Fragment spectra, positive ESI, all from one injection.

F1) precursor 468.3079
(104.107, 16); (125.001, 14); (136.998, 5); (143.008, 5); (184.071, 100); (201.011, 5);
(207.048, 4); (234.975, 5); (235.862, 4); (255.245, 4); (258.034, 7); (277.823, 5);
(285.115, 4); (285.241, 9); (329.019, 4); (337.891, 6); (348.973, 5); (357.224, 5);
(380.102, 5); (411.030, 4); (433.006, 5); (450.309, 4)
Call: Composition C22H47NO7P+; not identified further. A better scan would help confirm this. Retention time: 5.9 min.

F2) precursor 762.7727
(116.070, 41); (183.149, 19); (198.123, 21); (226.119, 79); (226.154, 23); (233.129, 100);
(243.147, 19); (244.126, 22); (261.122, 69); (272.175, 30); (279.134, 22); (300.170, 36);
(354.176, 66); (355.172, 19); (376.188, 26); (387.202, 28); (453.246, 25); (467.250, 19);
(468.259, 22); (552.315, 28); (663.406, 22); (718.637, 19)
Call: Low-mass fragments fit 116.070 C5H10NO2+. Retention time: 4.3 min.

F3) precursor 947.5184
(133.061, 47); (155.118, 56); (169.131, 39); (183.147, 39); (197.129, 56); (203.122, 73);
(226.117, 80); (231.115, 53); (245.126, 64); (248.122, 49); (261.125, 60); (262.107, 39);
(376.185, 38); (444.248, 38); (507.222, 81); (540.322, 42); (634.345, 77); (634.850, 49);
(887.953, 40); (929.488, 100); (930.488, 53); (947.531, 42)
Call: Low-mass fragments fit 155.118 C8H15N2O+. Retention time: 4.4 min.

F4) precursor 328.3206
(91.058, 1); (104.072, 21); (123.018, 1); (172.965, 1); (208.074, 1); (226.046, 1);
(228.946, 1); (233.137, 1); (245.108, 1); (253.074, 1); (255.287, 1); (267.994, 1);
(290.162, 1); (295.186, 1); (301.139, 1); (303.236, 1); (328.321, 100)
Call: Ion formula probably C20H42NO2+. Retention time: 6.9 min.
Assigned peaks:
104.072 C4H10NO2+
328.321 C20H42NO2+ precursor

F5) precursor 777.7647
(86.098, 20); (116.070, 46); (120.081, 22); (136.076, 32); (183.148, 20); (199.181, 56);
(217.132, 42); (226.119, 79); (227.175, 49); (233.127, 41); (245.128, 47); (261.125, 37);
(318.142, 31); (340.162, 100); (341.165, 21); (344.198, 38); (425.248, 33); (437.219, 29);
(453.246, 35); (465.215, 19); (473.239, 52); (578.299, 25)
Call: Low-mass fragments fit 136.076 C8H10NO+, 120.081 C8H10N+. Commonly read as 136.076 (tyrosine immonium), 120.081 (phenylalanine immonium), though other structures fit. Retention time: 5.1 min.

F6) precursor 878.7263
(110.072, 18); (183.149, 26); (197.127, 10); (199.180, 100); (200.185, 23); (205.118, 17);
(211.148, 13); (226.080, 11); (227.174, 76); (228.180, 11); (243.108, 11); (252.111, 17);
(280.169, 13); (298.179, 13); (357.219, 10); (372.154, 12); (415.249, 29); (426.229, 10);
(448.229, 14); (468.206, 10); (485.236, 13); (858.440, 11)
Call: Ion formula probably C56H96NO6+. A better scan would help confirm this. Some main peaks are unassigned, so the spectrum may be mixed. Retention time: 4.3 min.

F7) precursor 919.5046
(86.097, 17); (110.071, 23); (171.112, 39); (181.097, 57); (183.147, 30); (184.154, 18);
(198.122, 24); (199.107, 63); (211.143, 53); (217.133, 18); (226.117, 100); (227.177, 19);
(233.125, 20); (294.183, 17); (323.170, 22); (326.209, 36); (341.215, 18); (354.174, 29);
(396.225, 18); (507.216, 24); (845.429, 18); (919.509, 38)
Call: Ion formula probably C51H67N8O8+. A better scan would help confirm this. Retention time: 4.9 min.
Possible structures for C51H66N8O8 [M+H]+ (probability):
CCn1c(-c2cnccc2COC)c2c3cc(ccc31)-c1cc(O)cc(c1)CC(NC(=O)C(C(C)C)N(C)C(=O)C1CCN(C(=O)C3CN3C)C1)C(=O)N1CCCC(N1)C(=O)OCC(C)(C)C2 (6%)
CCn1c(-c2cccnc2C(C)OC)c2c3cc(ccc31)-c1cc(O)cc(c1)CC(NC(=O)C(C(C)C)N(C)C(=O)C1CCN(C(=O)C3CN3)C1)C(=O)N1CCCC(N1)C(=O)OCC(C)(C)C2 (5%)
C=NCCC(=O)N1CCC(C(=O)N(C)C(C(=O)NC2Cc3cc(O)cc(c3)-c3ccc4c(c3)c(c(-c3cnccc3COC)n4CC)CC(C)(C)COC(=O)C3CCCN(N3)C2=O)C(C)C)C1 (4%)
CCn1c(-c2cnccc2COC)c2c3cc(ccc31)-c1cc(O)cc(c1)CC(NC(=O)C(C(C)C)N(C)C(=O)C1CCN(C(=O)C3CN3)CC1)C(=O)N1CCCC(N1)C(=O)OCC(C)(C)C2 (4%)
CCn1c(-c2cnccc2COC)c2c3cc(ccc31)-c1cc(O)cc(c1)CC(NC(=O)C(C(C)C)N(C)C(=O)C1CCN(C(=O)N3CC3C)C1)C(=O)N1CCCC(N1)C(=O)OCC(C)(C)C2 (4%)
none of these (77%)
Assigned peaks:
86.097 C5H12N+
110.071 C5H8N3+
171.112 C8H15N2O2+
181.097 C9H13N2O2+
198.122 C7H14N6O+•
199.107 C9H15N2O3+
211.143 C9H17N5O+•
217.133 C13H17N2O+
226.117 C8H14N6O2+•
326.209 C17H24N7+
341.215 C11H29N6O6+
354.174 C10H24N7O7+
919.509 C51H67N8O8+ precursor

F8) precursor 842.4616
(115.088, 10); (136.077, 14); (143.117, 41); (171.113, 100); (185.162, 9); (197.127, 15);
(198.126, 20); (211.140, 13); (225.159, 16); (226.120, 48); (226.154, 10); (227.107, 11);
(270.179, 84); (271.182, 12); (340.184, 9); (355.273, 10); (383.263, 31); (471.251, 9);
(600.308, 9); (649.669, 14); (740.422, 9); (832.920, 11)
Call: Low-mass fragments fit 171.113 C8H15N2O2+. Retention time: 3.9 min.

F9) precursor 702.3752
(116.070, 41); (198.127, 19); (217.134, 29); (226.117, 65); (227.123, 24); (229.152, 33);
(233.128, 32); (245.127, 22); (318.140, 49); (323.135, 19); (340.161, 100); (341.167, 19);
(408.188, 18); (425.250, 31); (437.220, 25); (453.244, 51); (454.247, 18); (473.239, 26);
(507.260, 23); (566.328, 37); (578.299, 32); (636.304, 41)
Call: Low-mass fragments fit 116.070 C5H10NO2+. Retention time: 4.9 min.

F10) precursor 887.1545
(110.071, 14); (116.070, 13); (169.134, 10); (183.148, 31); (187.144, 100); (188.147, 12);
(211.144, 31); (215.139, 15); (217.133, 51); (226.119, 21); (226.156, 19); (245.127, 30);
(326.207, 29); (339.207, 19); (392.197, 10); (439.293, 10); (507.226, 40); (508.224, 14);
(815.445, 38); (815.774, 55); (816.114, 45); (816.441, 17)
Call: Low-mass fragments fit 169.134 C9H17N2O+, 116.070 C5H10NO2+, 110.071 C5H8N3+. Retention time: 4.8 min.

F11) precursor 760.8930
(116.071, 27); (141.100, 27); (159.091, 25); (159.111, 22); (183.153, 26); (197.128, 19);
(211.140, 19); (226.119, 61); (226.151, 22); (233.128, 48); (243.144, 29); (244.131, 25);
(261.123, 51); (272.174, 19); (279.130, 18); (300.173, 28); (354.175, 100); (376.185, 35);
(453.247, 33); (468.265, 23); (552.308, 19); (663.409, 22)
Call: Low-mass fragments fit 159.091 C10H11N2+, 116.071 C5H10NO2+. Commonly read as 159.091 (tryptophan immonium), though other structures fit. Retention time: 4.3 min.

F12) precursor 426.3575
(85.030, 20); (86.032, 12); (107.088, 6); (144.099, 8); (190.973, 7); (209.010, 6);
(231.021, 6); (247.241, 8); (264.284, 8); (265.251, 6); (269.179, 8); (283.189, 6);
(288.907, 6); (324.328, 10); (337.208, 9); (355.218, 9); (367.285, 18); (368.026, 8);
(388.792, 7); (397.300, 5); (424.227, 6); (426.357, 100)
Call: Ion formula probably C25H48NO4+. Retention time: 7.3 min.

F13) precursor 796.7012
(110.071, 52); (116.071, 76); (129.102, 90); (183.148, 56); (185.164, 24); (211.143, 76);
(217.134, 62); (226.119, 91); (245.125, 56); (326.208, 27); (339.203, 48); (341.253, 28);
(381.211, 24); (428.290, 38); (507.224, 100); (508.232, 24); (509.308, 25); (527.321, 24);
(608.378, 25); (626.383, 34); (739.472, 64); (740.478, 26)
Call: Low-mass fragments fit 129.102 C6H13N2O+, 116.071 C5H10NO2+, 110.071 C5H8N3+. Commonly read as 110.071 (histidine immonium), though other structures fit. Retention time: 4.7 min.

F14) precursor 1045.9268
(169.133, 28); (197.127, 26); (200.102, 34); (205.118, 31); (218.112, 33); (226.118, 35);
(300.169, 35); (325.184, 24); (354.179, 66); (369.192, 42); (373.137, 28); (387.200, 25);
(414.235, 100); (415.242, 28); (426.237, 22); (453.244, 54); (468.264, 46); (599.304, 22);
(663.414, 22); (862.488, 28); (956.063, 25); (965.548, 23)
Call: Low-mass fragments fit 169.133 C9H17N2O+. Retention time: 4.1 min.

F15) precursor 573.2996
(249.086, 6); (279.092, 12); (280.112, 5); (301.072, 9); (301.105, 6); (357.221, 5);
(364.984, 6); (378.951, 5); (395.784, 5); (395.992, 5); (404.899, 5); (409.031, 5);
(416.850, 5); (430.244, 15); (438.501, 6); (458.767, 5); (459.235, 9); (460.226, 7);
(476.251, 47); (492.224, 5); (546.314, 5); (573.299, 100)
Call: Likely formula C26H42N6O7 ([M+Na]+, ion C26H42N6NaO7+). Class: Polypeptides. This ion alone may not settle the call. Retention time: 2.6 min.
Assigned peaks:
357.221 C13H30N6NaO4+
476.251 C23H34N5O6+ (loss of C3H8NNaO)
573.299 C26H42N6NaO7+ precursor

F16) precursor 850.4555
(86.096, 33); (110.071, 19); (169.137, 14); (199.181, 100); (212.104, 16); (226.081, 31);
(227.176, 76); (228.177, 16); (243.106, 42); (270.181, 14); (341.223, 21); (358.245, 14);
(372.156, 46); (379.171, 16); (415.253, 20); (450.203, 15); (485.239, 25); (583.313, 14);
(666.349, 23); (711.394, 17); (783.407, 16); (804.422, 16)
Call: Low-mass fragments fit 110.071 C5H8N3+, 86.096 C5H12N+. Commonly read as 110.071 (histidine immonium), 86.096 (leucine or isoleucine immonium), though other structures fit. Retention time: 4.2 min.

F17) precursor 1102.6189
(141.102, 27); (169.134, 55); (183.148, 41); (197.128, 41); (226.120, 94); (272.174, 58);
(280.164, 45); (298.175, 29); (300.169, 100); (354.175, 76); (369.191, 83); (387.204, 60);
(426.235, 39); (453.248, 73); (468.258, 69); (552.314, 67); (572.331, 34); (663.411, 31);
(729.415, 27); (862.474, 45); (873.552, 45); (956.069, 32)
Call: Low-mass fragments fit 169.134 C9H17N2O+. Retention time: 4.6 min.

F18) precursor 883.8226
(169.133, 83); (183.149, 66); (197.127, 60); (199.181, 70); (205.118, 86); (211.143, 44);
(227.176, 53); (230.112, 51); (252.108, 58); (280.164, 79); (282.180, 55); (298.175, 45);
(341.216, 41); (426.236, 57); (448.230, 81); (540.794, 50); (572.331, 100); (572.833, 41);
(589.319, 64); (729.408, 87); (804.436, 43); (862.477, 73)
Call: Low-mass fragments fit 169.133 C9H17N2O+. Retention time: 3.8 min.

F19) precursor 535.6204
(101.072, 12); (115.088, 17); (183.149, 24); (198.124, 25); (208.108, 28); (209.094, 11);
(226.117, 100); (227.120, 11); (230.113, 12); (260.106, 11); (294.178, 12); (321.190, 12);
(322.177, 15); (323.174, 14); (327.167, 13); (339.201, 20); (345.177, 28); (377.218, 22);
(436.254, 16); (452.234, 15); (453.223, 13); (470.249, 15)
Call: Low-mass fragments fit 101.072 C4H9N2O+. Retention time: 3.5 min.

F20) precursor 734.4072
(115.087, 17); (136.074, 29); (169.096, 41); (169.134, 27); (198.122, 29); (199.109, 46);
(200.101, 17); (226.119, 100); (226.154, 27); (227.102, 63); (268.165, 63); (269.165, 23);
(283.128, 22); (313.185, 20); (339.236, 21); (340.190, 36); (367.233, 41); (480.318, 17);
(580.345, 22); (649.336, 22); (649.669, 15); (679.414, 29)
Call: Low-mass fragments fit 169.134 C9H17N2O+, 115.087 C5H11N2O+. Retention time: 4.0 min.

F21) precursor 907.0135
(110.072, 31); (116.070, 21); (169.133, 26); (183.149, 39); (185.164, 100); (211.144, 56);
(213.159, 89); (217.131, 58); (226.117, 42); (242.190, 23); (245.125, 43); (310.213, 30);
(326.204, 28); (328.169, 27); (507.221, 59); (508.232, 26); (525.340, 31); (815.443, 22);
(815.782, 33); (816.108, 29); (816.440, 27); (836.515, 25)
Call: Low-mass fragments fit 169.133 C9H17N2O+, 116.070 C5H10NO2+. Retention time: 4.9 min.

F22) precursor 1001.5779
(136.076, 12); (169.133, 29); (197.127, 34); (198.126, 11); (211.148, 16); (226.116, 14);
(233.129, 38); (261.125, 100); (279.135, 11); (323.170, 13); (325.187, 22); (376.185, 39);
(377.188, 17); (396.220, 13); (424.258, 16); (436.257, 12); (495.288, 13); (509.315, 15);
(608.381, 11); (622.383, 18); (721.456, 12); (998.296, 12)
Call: Low-mass fragments fit 169.133 C9H17N2O+, 136.076 C8H10NO+. Retention time: 4.5 min.

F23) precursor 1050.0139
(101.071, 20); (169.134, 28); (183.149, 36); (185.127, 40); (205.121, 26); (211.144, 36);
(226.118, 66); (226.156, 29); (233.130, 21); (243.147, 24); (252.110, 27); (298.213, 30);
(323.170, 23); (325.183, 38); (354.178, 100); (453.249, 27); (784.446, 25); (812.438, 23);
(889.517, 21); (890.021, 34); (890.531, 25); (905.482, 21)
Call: Low-mass fragments fit 169.134 C9H17N2O+, 101.071 C4H9N2O+. Retention time: 4.7 min.

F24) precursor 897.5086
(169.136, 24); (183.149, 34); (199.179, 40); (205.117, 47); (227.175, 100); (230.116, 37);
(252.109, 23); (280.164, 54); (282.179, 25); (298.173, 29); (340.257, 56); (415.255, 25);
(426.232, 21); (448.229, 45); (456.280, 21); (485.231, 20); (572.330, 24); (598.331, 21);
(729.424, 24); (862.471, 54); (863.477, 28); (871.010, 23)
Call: Neutral losses: H2O + NH3 to 862.471. Retention time: 4.5 min.

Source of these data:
Sample origin: Homo sapiens
MS platform: maXis
Study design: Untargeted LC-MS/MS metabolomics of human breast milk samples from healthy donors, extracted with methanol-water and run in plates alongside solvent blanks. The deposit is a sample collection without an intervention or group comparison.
Method: positive ESI, C18 RP-UPLC, maXis Impact, 5 uL injection
Material: breast milk
Clinical group: healthy
Extract: methanol-water (4:1)
MassIVE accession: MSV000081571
